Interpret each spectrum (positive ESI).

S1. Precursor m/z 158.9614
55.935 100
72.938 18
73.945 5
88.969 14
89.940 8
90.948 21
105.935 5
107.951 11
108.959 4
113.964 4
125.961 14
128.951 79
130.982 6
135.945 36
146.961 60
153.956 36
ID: Reads as inorganic or metal-containing ion. Eluted at 1.0 min.

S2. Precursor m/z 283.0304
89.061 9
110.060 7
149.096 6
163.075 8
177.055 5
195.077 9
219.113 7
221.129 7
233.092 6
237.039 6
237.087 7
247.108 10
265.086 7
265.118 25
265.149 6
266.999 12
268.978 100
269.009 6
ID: Reads as inorganic or metal-containing ion. This scan alone may not settle the call. Eluted at 1.3 min.

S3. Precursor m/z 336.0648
70.020 6
74.097 18
88.066 6
95.061 16 C5H7N2+
109.076 100 C6H9N2+
127.032 18 C5H7N2S+
137.095 14
147.058 7
166.050 23 C8H8NO3+ loss of C6H6N2O2S
184.006 14 C7H6NO3S+ loss of C7H8N2O2
234.021 11
249.034 16 C11H9N2O3S+ loss of C3H5NO2
292.075 19 C13H14N3O3S+ loss of CO2
303.333 10
308.071 11 C13H14N3O4S+ loss of CO
318.100 11
319.092 9
336.066 14 precursor
ID: Ion formula probably C14H14N3O5S+. Eluted at 1.2 min.

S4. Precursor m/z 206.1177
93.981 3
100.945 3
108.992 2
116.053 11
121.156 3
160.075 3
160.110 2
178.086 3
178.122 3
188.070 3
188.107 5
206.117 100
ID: Ion C12H16NO2+, likely [M+H]+ of C12H15NO2; structure open. Eluted at 0.9 min.

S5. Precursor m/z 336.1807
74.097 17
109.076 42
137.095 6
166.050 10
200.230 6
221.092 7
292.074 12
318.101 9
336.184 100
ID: Fragments with one fitting formula: 166.050 C8H8NO3+, 109.076 C6H9N2+, 74.097 C4H12N+. Eluted at 1.1 min.

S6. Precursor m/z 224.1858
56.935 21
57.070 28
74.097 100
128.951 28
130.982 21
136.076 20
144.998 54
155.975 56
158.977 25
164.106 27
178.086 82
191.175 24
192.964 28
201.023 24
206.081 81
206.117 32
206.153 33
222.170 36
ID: Fragments with one fitting formula: 74.097 C4H12N+. Eluted at 0.9 min.

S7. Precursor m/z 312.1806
74.097 37 C4H12N+
85.942 4
95.875 4
150.077 7 C5H12NO4+ loss of C11H14O
152.105 6
163.205 5
294.101 6
294.173 6
312.180 100 precursor
ID: Ion formula probably C16H26NO5+. Eluted at 1.2 min.
Structure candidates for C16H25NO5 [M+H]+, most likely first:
  CCCCN1C(CO)C(O)C(O)C1c1ccc(OC)c(O)c1 (0.08)
  CCC1C(=O)NC2(C(O)C(C=O)CCCC=O)C(C)OC12C (0.03)
  other (0.89)

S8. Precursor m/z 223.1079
95.086 6 C7H11+ loss of C4H4N2O3
107.086 12 C8H11+ loss of C3H4N2O3
133.077 6 C8H9N2+ loss of C3H6O3
135.044 7 C8H7O2+ loss of C3H8N2O
135.080 9 C9H11O+ loss of C2H4N2O2
136.075 7 C8H10NO+ loss of C3H5NO2
149.096 6 C10H13O+ loss of CH2N2O2
151.087 6 C8H11N2O+ loss of C3H4O2
163.074 9
163.088 8 C9H11N2O+ loss of C2H4O2
177.104 9 C10H13N2O+ loss of CH2O2
205.062 15
205.098 53 C11H13N2O2+ loss of H2O
205.134 7
207.033 6
209.012 7
220.780 12
223.108 100 precursor
ID: Ion C11H15N2O3+, likely [M+H]+ of C11H14N2O3; structure open. Eluted at 1.0 min.

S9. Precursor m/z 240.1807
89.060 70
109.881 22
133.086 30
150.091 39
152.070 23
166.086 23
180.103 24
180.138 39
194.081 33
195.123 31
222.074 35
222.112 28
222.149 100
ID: Ion formula probably C10H26NO5+. This spectrum alone may not be enough to confirm it. Eluted at 0.9 min.

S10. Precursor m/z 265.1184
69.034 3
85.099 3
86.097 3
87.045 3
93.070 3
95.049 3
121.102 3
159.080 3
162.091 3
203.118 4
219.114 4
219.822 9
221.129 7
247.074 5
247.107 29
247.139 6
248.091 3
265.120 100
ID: Ion C13H17N2O4+, likely [M+H]+ of C13H16N2O4; structure open. Eluted at 1.0 min.

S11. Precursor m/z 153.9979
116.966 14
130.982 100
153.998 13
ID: Reads as inorganic or metal-containing ion. Eluted at 0.9 min.

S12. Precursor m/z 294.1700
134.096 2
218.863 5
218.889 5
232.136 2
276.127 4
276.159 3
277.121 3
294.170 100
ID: Ion formula probably C16H24NO4+. Eluted at 1.2 min.

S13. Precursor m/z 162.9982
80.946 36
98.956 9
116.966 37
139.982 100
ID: Reads as inorganic or metal-containing ion. Eluted at 1.1 min.

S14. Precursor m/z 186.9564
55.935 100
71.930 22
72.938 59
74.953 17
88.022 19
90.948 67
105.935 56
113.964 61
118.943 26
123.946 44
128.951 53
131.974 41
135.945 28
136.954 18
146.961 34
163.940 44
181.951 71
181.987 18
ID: Reads as inorganic or metal-containing ion. Eluted at 1.1 min.

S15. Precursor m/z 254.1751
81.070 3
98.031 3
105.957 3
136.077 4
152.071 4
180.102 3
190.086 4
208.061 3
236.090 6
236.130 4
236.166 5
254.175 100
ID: Ion C14H24NO3+, likely [M+H]+ of C14H23NO3; structure open. Eluted at 1.2 min.

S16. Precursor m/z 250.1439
52.900 2
69.071 2 C5H9+ loss of C9H11NO3
83.049 2 C5H7O+ loss of C9H13NO2
84.045 2 C4H6NO+ loss of C10H14O2
89.904 2
98.060 3 C5H8NO+ loss of C9H12O2
126.055 2 C6H8NO2+ loss of C8H12O
150.077 2
154.086 2 C8H12NO2+ loss of C6H8O
162.091 2
188.108 2 C12H14NO+ loss of C2H6O2
190.123 3 C12H16NO+ loss of C2H4O2
204.102 6 C12H14NO2+ loss of C2H6O
206.117 2
232.095 9
232.134 5 C14H18NO2+ loss of H2O
250.143 100 precursor
ID: Ion formula probably C14H20NO3+. Eluted at 1.0 min.

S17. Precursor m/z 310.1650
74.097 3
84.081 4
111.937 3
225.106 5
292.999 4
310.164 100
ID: Ion formula probably C16H24NO5+. This ion alone may not settle the call. Eluted at 0.9 min.

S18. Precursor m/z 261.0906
69.070 49 C5H9+ loss of C5H8N2O4S
101.042 23 C5H9S+ loss of C5H8N2O4
110.060 8 C6H8NO+ loss of C4H9NO3S
127.021 17 C6H7OS+ loss of C4H10N2O3
140.071 24 C7H10NO2+ loss of C3H7NO2S
155.016 9 C7H7O2S+ loss of C3H10N2O2
166.946 4
172.043 100 C7H10NO2S+ loss of C3H7NO2
194.941 7
197.075 5 C9H13N2OS+ loss of CH2O2 + H2O
198.058 7
212.951 7
215.086 7 C9H15N2O2S+ loss of CH2O2
215.108 5
244.064 15 C10H14NO4S+ loss of NH3
261.089 13 precursor
ID: Ion formula probably C10H17N2O4S+. Eluted at 0.9 min.

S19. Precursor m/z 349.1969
74.097 100 C4H12N+
138.054 8 C7H8NO2+
152.070 4 C8H10NO2+ loss of C7H19NO5
162.037 4
220.053 11
249.899 4
259.108 5
303.091 5
303.130 4
331.087 6
331.128 6
ID: Ion formula probably C15H29N2O7+. This ion alone may not settle the call. Eluted at 1.3 min.

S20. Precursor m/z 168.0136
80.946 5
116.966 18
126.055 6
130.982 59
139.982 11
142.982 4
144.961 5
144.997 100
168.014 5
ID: Reads as inorganic or metal-containing ion. Eluted at 0.9 min.

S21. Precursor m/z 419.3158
57.071 39 C4H9+
69.926 5
71.086 100 C5H11+
74.097 16
85.102 41 C6H13+
149.023 88 C8H5O3+
220.782 13
303.334 7
ID: Ion C26H43O4+, likely [M+H]+ of C26H42O4; structure open. Likely class: Benzene and substituted derivatives. Eluted at 1.1 min.
Structure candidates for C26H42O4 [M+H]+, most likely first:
  Diisononyl phthalate, CC(C)CCCCCCOC(=O)c1ccccc1C(=O)OCCCCCCC(C)C (0.30)
  Bis(3,5,5-trimethylhexyl) phthalate, CC(CCOC(=O)c1ccccc1C(=O)OCCC(C)CC(C)(C)C)CC(C)(C)C (0.05)
  bis(2,4-dimethylheptyl) benzene-1,2-dicarboxylate, CCCC(C)CC(C)COC(=O)c1ccccc1C(=O)OCC(C)CC(C)CCC (0.03)
  other (0.62)

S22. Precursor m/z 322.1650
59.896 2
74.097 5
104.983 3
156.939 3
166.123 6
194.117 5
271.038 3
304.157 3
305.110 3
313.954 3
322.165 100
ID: Ion formula probably C17H24NO5+. Eluted at 0.9 min.

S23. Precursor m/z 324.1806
74.097 10 C4H12N+
84.044 4 C4H6NO+
140.108 6 C8H14NO+ loss of C9H12O4
164.171 4
292.095 6
324.181 100 precursor
ID: Ion formula probably C17H26NO5+. Eluted at 0.9 min.

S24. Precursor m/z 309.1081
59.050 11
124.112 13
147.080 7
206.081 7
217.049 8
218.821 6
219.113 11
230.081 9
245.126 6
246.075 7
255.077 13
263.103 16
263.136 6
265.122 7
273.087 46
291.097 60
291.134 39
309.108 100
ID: Ion C14H17N2O6+, likely [M+H]+ of C14H16N2O6; structure open. Eluted at 1.2 min.

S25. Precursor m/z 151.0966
67.055 8 C5H7+ loss of CH8O4
79.055 6 C6H7+ loss of H8O4
81.070 8
89.060 100 C4H9O2+ loss of C2H6O2
91.055 4
95.049 9
95.086 14
105.070 9
107.070 4 C4H11O3+ loss of C2H4O
109.065 7
109.101 4
123.044 6
123.081 15
128.020 14
133.065 5
146.030 6
ID: Likely Triethylene glycol, OCCOCCOCCO (C6H14O4, [M+H]+). Likely class: Organooxygen compounds. Eluted at 0.9 min.
Structure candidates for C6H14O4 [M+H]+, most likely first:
  Triethylene glycol, OCCOCCOCCO (0.71)
  other (0.29)

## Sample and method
Source given for the study: environmental samples
MS platform: Q Exactive HF
Preparation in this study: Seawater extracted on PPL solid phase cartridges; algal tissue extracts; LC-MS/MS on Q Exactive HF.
Sample metadata: extract: PPL solid phase extraction; water position: Mid_water; setting: kelp forest site 2; material: seawater dissolved organic matter
Dataset: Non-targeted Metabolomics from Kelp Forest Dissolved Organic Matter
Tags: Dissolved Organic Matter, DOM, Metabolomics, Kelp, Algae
